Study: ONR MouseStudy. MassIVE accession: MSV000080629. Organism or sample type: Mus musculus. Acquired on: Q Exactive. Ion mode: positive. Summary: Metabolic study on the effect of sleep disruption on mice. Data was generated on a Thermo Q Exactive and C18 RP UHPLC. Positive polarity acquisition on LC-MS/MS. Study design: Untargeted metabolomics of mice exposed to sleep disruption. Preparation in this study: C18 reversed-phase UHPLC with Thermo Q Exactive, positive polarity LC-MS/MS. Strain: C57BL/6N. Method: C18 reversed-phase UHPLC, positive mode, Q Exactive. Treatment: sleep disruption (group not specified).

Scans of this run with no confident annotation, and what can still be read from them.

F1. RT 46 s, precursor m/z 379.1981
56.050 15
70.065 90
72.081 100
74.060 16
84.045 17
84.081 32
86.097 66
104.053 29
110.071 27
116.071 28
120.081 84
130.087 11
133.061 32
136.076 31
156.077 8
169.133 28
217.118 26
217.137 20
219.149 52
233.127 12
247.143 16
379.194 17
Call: Tentative composition C18H27N4O5+.
Assigned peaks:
- m/z 379.194 C18H27N4O5+ precursor
- m/z 247.143 C14H19N2O2+
- m/z 219.149 C13H19N2O+
- m/z 217.118 C9H17N2O4+
- m/z 169.133 C9H17N2O+
- m/z 156.077 C6H10N3O2+
- m/z 136.076 C8H10NO+
- m/z 133.061 C4H9N2O3+
- m/z 130.087 C6H12NO2+
- m/z 120.081 C8H10N+
- m/z 116.071 C5H10NO2+
- m/z 110.071 C5H8N3+
- m/z 86.097 C5H12N+
- m/z 84.081 C5H10N+
- m/z 84.045 C4H6NO+
- m/z 74.060 C3H8NO+
- m/z 72.081 C4H10N+
- m/z 70.065 C4H8N+
- m/z 56.050 C3H6N+

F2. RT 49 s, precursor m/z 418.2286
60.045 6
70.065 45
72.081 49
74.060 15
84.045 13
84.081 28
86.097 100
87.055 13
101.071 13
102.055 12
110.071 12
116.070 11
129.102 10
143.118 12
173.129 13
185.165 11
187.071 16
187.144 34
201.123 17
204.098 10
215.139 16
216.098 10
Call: Likely formula C17H31N5O7 ([M+H]+, ion C17H32N5O7+). Class: Polypeptides. A better scan would help confirm this.
Assigned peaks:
- m/z 216.098 C8H14N3O4+
- m/z 215.139 C10H19N2O3+
- m/z 204.098 C7H14N3O4+
- m/z 201.123 C9H17N2O3+
- m/z 187.144 C9H19N2O2+
- m/z 187.071 C7H11N2O4+
- m/z 185.165 C10H21N2O+
- m/z 173.129 C8H17N2O2+
- m/z 143.118 C7H15N2O+
- m/z 129.102 C6H13N2O+
- m/z 116.070 C5H10NO2+
- m/z 110.071 C5H8N3+
- m/z 102.055 C4H8NO2+
- m/z 101.071 C4H9N2O+
- m/z 87.055 C3H7N2O+
- m/z 86.097 C5H12N+
- m/z 84.081 C5H10N+
- m/z 84.045 C4H6NO+
- m/z 74.060 C3H8NO+
- m/z 72.081 C4H10N+
- m/z 70.065 C4H8N+
- m/z 60.045 C2H6NO+
Chance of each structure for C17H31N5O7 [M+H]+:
- CC(C)CC(NC(=O)C(N)C(C)O)C(=O)NC(CC(N)=O)C(=O)NC(C)C(=O)O (in silico) 0.08
- CCC(C)C(NC(=O)C(N)C(C)O)C(=O)NC(CC(N)=O)C(=O)NC(C)C(=O)O (in silico) 0.03
- none of these 0.89

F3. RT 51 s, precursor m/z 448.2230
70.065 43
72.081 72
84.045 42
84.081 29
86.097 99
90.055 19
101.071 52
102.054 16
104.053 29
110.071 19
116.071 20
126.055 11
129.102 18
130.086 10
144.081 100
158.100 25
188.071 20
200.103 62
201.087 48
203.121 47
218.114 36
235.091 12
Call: Likely formula C18H33N5O6S ([M+H]+, ion C18H34N5O6S+).
Assigned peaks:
- m/z 218.114 C8H16N3O4+
- m/z 203.121 C9H19N2OS+
- m/z 201.087 C8H13N2O4+
- m/z 200.103 C8H14N3O3+
- m/z 188.071 C11H10NO2+
- m/z 158.100 C8H16NS+
- m/z 144.081 C10H10N+
- m/z 130.086 C6H12NO2+
- m/z 129.102 C6H13N2O+
- m/z 126.055 C6H8NO2+
- m/z 116.071 C5H10NO2+
- m/z 110.071 C5H8N3+
- m/z 104.053 C4H10NS+
- m/z 102.054 C4H8NO2+
- m/z 101.071 C4H9N2O+
- m/z 90.055 C3H8NO2+
- m/z 86.097 C5H12N+
- m/z 84.081 C5H10N+
- m/z 84.045 C4H6NO+
- m/z 72.081 C4H10N+
- m/z 70.065 C4H8N+

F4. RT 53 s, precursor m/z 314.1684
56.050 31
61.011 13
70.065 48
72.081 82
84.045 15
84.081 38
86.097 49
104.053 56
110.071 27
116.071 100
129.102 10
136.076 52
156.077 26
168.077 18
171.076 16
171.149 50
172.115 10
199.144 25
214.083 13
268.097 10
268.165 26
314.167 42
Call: Tentative composition C12H25N3NaO5+. Another ion of the same compound would help confirm this.
Assigned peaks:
- m/z 314.167 C12H25N3NaO5+ precursor
- m/z 268.165 C11H23N3NaO3+ (CH2O2 lost)
- m/z 199.144 C10H19N2O2+
- m/z 171.149 C9H19N2O+
- m/z 171.076 C7H11N2O3+
- m/z 168.077 C7H10N3O2+
- m/z 156.077 C6H10N3O2+
- m/z 136.076 C8H10NO+
- m/z 129.102 C6H13N2O+
- m/z 116.071 C5H10NO2+
- m/z 110.071 C5H8N3+
- m/z 86.097 C5H12N+
- m/z 84.081 C5H10N+
- m/z 84.045 C4H6NO+
- m/z 72.081 C4H10N+
- m/z 70.065 C4H8N+
- m/z 56.050 C3H6N+

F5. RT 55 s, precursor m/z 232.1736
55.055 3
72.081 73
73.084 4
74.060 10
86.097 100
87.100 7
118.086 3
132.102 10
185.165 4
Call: [M+H]+ of C11H22N2O3; a weak lead is ValylIsoleucine, CCC(C)C(NC(=O)C(N)C(C)C)C(=O)O or something close to it. Class: Carboxylic acids and derivatives. The selected precursor is its M+1 isotope peak.

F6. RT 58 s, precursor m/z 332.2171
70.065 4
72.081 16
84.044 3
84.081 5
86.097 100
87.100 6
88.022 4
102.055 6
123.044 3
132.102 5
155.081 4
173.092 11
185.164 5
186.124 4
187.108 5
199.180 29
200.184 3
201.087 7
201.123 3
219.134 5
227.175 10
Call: Likely formula C15H29N3O5 ([M+H]+, ion C15H30N3O5+). Class: Polypeptides.
Assigned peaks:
- m/z 227.175 C12H23N2O2+
- m/z 219.134 C9H19N2O4+
- m/z 201.087 C8H13N2O4+
- m/z 199.180 C11H23N2O+
- m/z 187.108 C8H15N2O3+
- m/z 186.124 C8H16N3O2+
- m/z 185.164 C10H21N2O+
- m/z 173.092 C7H13N2O3+
- m/z 132.102 C6H14NO2+
- m/z 102.055 C4H8NO2+
- m/z 86.097 C5H12N+
- m/z 84.081 C5H10N+
- m/z 72.081 C4H10N+
Chance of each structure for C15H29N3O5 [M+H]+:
- Ile-Ile-Ser, CCC(C)C(N)C(=O)NC(C(=O)NC(CO)C(=O)O)C(C)CC 0.09
- Ile-Leu-Ser, CCC(C)C(N)C(=O)NC(CC(C)C)C(=O)NC(CO)C(=O)O 0.08
- Leu-Ile-Ser, CCC(C)C(NC(=O)C(N)CC(C)C)C(=O)NC(CO)C(=O)O 0.07
- Leu-Leu-Ser, CC(C)CC(N)C(=O)NC(CC(C)C)C(=O)NC(CO)C(=O)O 0.05
- none of these 0.71

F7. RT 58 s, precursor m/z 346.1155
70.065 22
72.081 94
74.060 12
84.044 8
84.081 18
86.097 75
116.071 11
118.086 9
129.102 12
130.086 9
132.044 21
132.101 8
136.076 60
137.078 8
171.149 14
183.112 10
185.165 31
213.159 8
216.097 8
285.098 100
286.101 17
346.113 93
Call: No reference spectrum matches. No formula scored well. Small ions: 118.086 C5H12NO2+, 116.071 C5H10NO2+, 86.097 C5H12N+, 84.081 C5H10N+, 84.044 C4H6NO+, 74.060 C3H8NO+, 72.081 C4H10N+, 70.065 C4H8N+. Often a marker: 86.097 (leucine or isoleucine immonium), 84.081 (lysine or pipecolate immonium), 70.065 (proline immonium); isomers are possible.

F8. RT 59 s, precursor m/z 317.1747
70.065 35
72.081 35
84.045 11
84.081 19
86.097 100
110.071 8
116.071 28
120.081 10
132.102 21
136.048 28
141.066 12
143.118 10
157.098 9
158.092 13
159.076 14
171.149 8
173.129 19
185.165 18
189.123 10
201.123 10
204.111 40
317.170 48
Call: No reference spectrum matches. No formula scored well. Small ions: 158.092 C6H12N3O2+, 141.066 C6H9N2O2+, 120.081 C8H10N+, 116.071 C5H10NO2+, 86.097 C5H12N+, 84.081 C5H10N+, 84.045 C4H6NO+, 72.081 C4H10N+, 70.065 C4H8N+. Often a marker: 86.097 (leucine or isoleucine immonium), 84.081 (lysine or pipecolate immonium), 70.065 (proline immonium); isomers are possible.

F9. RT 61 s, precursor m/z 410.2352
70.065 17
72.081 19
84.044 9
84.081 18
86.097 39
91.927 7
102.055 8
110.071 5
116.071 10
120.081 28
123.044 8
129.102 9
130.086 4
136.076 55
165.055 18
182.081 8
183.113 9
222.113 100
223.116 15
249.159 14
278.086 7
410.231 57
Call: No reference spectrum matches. No formula scored well. Small ions: 120.081 C8H10N+, 116.071 C5H10NO2+, 102.055 C4H8NO2+, 86.097 C5H12N+, 84.081 C5H10N+, 84.044 C4H6NO+, 72.081 C4H10N+, 70.065 C4H8N+. Often a marker: 120.081 (phenylalanine immonium), 86.097 (leucine or isoleucine immonium), 84.081 (lysine or pipecolate immonium); isomers are possible.

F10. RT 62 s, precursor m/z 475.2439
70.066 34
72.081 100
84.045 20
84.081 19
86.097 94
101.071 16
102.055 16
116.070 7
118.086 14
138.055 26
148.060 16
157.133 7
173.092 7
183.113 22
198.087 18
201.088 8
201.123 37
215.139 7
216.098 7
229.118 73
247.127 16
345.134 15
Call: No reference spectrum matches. Candidate ion formulas, none certain: C25H35N2O7+ (score 0.16, explains 96%). Small ions: 118.086 C5H12NO2+, 116.070 C5H10NO2+, 102.055 C4H8NO2+, 101.071 C4H9N2O+, 86.097 C5H12N+, 84.081 C5H10N+, 84.045 C4H6NO+, 72.081 C4H10N+, 70.066 C4H8N+. Often a marker: 86.097 (leucine or isoleucine immonium), 84.081 (lysine or pipecolate immonium), 84.045 (glutamate or glutamine fragment); isomers are possible.

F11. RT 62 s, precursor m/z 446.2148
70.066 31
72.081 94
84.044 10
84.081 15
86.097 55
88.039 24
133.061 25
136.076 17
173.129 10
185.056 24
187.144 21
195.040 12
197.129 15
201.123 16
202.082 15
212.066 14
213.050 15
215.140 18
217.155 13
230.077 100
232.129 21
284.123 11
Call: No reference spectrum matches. No formula scored well. Small ions: 88.039 C3H6NO2+, 86.097 C5H12N+, 84.081 C5H10N+, 84.044 C4H6NO+, 72.081 C4H10N+, 70.066 C4H8N+. Often a marker: 86.097 (leucine or isoleucine immonium), 84.081 (lysine or pipecolate immonium), 70.066 (proline immonium); isomers are possible.

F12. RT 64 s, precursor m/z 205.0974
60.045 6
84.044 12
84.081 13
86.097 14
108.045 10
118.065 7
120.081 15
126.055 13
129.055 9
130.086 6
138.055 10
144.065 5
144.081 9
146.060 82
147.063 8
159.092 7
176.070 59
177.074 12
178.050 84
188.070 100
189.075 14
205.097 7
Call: Likely Tryptophan, NC(Cc1c[nH]c2ccccc12)C(=O)O (C11H12N2O2, [M+H]+). Class: Indoles and derivatives.
Assigned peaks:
- m/z 205.097 C11H13N2O2+ precursor
- m/z 188.070 C11H10NO2+ (NH3 lost)
- m/z 176.070 C10H10NO2+ (CH3N lost)
- m/z 159.092 C10H11N2+ tryptophan immonium
- m/z 146.060 C9H8NO+ (C2H5NO lost)
- m/z 144.081 C10H10N+ (CH3NO2 lost)
- m/z 138.055 C7H8NO2+ (C4H5N lost)
- m/z 126.055 C6H8NO2+ (C5H5N lost)
- m/z 120.081 C8H10N+ (C3H3NO2 lost)
- m/z 118.065 C8H8N+ from *c1c[nH]c2ccccc12
- m/z 108.045 C6H6NO+ (C5H7NO lost)
- m/z 84.081 C5H10N+
- m/z 84.044 C4H6NO+
- m/z 60.045 C2H6NO+
Chance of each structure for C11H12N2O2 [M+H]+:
- Tryptophan, NC(Cc1c[nH]c2ccccc12)C(=O)O 0.84
- none of these 0.16

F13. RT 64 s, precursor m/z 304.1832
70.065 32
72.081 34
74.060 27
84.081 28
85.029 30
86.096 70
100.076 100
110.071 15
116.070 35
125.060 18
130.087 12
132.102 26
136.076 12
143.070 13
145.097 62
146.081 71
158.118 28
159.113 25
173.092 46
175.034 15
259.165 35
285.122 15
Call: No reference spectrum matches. No formula scored well. Small ions: 86.096 C5H12N+, 85.029 C4H5O2+, 84.081 C5H10N+, 74.060 C3H8NO+, 72.081 C4H10N+, 70.065 C4H8N+. Often a marker: 86.096 (leucine or isoleucine immonium), 84.081 (lysine or pipecolate immonium), 70.065 (proline immonium); isomers are possible.

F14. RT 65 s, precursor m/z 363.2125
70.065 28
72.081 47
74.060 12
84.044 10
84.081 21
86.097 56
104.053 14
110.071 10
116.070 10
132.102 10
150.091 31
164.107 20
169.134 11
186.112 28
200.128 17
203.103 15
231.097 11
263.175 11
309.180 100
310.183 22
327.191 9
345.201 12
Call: Likely formula C16H30N2O7 ([M+H]+, ion C16H31N2O7+).
Assigned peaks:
- m/z 345.201 C16H29N2O6+ (H2O lost)
- m/z 327.191 C16H27N2O5+ (2 H2O lost)
- m/z 309.180 C16H25N2O4+ (3 H2O lost)
- m/z 263.175 C15H23N2O2+
- m/z 231.097 C9H15N2O5+
- m/z 203.103 C8H15N2O4+
- m/z 200.128 C10H18NO3+
- m/z 186.112 C9H16NO3+
- m/z 169.134 C9H17N2O+
- m/z 164.107 C10H14NO+
- m/z 150.091 C9H12NO+
- m/z 132.102 C6H14NO2+
- m/z 116.070 C5H10NO2+
- m/z 86.097 C5H12N+
- m/z 84.081 C5H10N+
- m/z 84.044 C4H6NO+
- m/z 74.060 C3H8NO+
- m/z 72.081 C4H10N+
- m/z 70.065 C4H8N+

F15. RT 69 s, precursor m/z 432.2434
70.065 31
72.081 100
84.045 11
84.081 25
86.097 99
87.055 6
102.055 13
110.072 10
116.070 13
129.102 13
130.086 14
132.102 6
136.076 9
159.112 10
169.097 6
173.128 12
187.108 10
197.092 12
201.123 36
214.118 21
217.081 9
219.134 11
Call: Likely formula C18H33N5O7 ([M+H]+, ion C18H34N5O7+). A better scan would help confirm this.
Assigned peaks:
- m/z 219.134 C9H19N2O4+
- m/z 217.081 C8H13N2O5+
- m/z 214.118 C9H16N3O3+
- m/z 201.123 C9H17N2O3+
- m/z 197.092 C9H13N2O3+
- m/z 187.108 C8H15N2O3+
- m/z 173.128 C8H17N2O2+
- m/z 169.097 C8H13N2O2+
- m/z 159.112 C7H15N2O2+
- m/z 136.076 C8H10NO+
- m/z 132.102 C6H14NO2+
- m/z 130.086 C6H12NO2+
- m/z 129.102 C6H13N2O+
- m/z 116.070 C5H10NO2+
- m/z 110.072 C5H8N3+
- m/z 102.055 C4H8NO2+
- m/z 87.055 C3H7N2O+
- m/z 86.097 C5H12N+
- m/z 84.081 C5H10N+
- m/z 84.045 C4H6NO+
- m/z 72.081 C4H10N+
- m/z 70.065 C4H8N+
